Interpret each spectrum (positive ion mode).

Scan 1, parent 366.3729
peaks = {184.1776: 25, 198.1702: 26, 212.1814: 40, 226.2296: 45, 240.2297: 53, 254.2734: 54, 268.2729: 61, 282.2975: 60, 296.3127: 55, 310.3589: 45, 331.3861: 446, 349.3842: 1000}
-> Ion formula C24H48NO+; adduct and structure open. This scan alone may not settle the call. Some main peaks are unassigned, so the spectrum may be mixed. RT = 46.6 min

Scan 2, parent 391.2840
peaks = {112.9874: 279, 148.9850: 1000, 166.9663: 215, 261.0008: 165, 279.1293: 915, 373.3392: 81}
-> Ion formula probably C24H39O4+. This scan alone may not settle the call. Some main peaks are unassigned, so the spectrum may be mixed. RT = 46.9 min

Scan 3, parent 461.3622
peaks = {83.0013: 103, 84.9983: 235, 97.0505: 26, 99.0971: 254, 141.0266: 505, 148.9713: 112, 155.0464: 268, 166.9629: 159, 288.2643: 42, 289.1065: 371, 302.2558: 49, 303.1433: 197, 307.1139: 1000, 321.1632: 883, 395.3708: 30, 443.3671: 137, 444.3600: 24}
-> Ion formula probably C29H49O4+. This scan alone may not settle the call. Some main peaks are unassigned, so the spectrum may be mixed. RT = 47.2 min

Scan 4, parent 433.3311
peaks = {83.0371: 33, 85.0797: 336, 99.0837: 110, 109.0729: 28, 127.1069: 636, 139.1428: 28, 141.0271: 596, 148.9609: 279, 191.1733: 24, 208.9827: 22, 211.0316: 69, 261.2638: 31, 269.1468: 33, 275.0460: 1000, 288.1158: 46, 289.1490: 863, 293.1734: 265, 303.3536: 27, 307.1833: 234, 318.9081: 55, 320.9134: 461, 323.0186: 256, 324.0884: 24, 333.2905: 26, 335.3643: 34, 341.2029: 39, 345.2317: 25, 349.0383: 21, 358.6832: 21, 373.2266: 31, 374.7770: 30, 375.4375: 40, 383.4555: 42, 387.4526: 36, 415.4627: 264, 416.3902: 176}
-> Ion formula probably C27H45O4+. Some main peaks are unassigned, so the spectrum may be mixed. RT = 47.1 min

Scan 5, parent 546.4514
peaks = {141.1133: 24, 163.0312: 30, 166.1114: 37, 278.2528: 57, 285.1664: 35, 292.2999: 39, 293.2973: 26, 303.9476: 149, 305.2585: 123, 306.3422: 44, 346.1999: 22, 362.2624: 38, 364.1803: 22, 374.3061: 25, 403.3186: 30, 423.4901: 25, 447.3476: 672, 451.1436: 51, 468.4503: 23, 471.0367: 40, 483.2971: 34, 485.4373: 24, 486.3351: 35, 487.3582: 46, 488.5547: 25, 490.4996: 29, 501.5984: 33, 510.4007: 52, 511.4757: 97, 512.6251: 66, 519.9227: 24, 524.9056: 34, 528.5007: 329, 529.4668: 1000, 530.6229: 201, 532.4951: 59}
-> Ion formula probably C34H60NO4+. Some main peaks are unassigned, so the spectrum may be mixed. RT = 47.4 min

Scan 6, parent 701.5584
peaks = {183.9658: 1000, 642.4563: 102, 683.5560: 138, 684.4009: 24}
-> Ion formula probably C39H78N2O6P+. This scan alone may not settle the call. RT = 47.2 min

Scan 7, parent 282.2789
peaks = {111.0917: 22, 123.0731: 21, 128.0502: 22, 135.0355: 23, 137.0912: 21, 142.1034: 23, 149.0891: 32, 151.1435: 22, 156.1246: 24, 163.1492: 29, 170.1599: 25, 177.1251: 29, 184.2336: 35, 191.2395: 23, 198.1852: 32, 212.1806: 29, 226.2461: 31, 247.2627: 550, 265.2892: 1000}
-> Ion formula C18H36NO+; adduct and structure open. This scan alone may not settle the call. Some main peaks are unassigned, so the spectrum may be mixed. RT = 46.9 min

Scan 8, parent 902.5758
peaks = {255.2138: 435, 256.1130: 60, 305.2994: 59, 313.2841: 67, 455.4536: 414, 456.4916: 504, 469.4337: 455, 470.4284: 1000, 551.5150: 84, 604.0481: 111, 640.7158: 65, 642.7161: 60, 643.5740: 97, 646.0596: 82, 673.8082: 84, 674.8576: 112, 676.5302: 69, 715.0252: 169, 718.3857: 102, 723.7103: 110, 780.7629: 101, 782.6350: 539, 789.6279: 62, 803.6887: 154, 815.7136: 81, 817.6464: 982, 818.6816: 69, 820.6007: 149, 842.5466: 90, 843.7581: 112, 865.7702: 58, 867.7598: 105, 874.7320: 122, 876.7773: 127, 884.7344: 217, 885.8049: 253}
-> Ion formula probably C47H85NO13P+. This scan alone may not settle the call. Some main peaks are unassigned, so the spectrum may be mixed. RT = 47.4 min

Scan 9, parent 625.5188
peaks = {91.0539: (208, "C7H7+"), 93.0695: (164, "C7H9+"), 95.0852: (328, "C7H11+"), 97.0646: (52, "C6H9O+"), 97.1006: (77, "C7H13+"), 105.0699: (183, "C8H9+"), 107.0855: (107, "C8H11+"), 109.1009: (223, "C8H13+"), 111.1165: (73, "C8H15+"), 117.0695: (171, "C9H9+"), 119.0854: (195, "C9H11+"), 121.1009: (94, "C9H13+"), 123.1168: (76, "C9H15+"), 131.0856: (280, "C10H11+"), 133.1010: (126, "C10H13+"), 135.1166: (63, "C10H15+"), 143.0856: (53, "C11H11+"), 145.1013: (139, "C11H13+"), 147.1167: (82, "C11H15+"), 157.1017: (63, "C12H13+"), 159.1170: (112, "C12H15+"), 161.1324: (42, "C12H17+"), 171.1165: (58, "C13H15+"), 173.1327: (60, "C13H17+"), 185.1325: (57, "C14H17+"), 201.1643: (114, "C15H21+"), 221.0848: 128, 222.0838: 60, 225.0415: 60, 267.2666: 45, 295.1014: 47, 339.2891: (120, "C21H39O3+"), 341.3047: (1000, "C21H41O3+"), 395.3157: (123, "C24H43O4+"), 513.2307: 50, 625.5204: (420, "C41H69O4+ (precursor)")}
-> Ion formula probably C41H69O4+. RT = 47.2 min

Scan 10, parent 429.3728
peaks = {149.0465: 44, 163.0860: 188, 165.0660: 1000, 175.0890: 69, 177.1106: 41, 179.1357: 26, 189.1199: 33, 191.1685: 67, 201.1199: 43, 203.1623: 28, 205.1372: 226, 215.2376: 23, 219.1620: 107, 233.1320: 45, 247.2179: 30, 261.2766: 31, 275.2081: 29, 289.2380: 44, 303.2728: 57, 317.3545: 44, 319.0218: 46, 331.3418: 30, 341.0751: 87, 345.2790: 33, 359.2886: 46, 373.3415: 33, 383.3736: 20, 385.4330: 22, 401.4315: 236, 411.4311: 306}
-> Ion formula C29H49O2+; adduct and structure open. This scan alone may not settle the call. Some main peaks are unassigned, so the spectrum may be mixed. RT = 46.6 min

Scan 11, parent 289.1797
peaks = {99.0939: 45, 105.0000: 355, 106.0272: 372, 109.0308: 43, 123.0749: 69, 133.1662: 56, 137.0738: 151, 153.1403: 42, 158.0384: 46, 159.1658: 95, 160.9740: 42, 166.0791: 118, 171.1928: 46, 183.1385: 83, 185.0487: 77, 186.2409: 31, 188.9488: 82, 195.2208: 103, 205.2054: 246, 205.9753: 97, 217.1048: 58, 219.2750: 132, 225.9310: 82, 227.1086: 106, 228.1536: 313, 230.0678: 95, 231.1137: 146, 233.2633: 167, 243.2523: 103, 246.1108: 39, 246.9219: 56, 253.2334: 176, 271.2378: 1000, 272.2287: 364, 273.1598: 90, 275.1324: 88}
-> Ion formula probably C18H25O3+. This scan alone may not settle the call. Some main peaks are unassigned, so the spectrum may be mixed. RT = 47.3 min

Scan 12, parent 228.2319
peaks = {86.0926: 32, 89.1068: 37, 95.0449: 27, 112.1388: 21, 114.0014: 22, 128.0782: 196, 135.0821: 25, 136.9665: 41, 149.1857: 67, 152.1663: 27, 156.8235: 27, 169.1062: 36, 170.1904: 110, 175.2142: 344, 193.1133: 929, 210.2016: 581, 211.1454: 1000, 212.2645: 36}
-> Ion formula probably C14H30NO+. Some main peaks are unassigned, so the spectrum may be mixed. RT = 46.6 min

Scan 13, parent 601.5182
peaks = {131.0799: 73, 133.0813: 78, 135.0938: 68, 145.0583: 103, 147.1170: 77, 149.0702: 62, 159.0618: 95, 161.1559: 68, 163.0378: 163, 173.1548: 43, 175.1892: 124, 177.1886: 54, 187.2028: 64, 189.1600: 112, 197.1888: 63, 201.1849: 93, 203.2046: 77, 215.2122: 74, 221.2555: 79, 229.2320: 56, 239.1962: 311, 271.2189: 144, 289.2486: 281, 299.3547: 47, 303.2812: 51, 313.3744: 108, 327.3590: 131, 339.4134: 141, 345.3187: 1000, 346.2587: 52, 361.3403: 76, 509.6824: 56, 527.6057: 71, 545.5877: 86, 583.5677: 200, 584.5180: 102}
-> Ion formula probably C39H69O4+. RT = 46.9 min

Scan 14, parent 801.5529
peaks = {203.0145: 76, 219.1014: (1000, "C13H15O3+"), 503.9293: 23, 560.1273: 26, 727.9176: 21, 728.6000: 56, 783.8036: 120, 784.5426: 257}
-> Ion formula probably C48H73N4O6+. This ion alone may not settle the call. RT = 46.6 min

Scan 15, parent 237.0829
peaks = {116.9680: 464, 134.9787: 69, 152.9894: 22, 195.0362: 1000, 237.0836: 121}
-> Probably not a sample metabolite as such: calcium adduct ion, CaC8H21O3S+. RT = 46.5 min

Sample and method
Source: Homo sapiens
Instrument: LTQ Orbitrap Velos
Preparation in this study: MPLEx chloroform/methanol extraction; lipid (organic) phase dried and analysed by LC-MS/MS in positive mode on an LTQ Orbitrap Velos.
Time: 12 hours
Method: lipidomics, positive mode
Treatment: icMERS-CoV infection
Material: Calu-3 2B4 cells
Project: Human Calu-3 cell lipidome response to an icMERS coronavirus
